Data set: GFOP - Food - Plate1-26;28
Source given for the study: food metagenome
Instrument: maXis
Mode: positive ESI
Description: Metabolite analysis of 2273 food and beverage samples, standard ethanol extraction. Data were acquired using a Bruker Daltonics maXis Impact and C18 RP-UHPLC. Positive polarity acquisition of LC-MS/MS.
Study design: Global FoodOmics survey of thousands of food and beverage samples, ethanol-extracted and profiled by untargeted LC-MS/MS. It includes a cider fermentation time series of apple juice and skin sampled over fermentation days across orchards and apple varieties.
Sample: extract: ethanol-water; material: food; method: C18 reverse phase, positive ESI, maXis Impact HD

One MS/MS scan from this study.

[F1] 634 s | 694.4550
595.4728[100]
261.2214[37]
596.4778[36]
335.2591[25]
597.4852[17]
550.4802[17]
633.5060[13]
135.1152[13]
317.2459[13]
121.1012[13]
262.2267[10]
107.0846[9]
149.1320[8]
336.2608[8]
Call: Fragments with one fitting formula: 149.1320 C11H17+, 135.1152 C10H15+, 121.1012 C9H13+, 107.0846 C8H11+. No formula scored well. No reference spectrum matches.
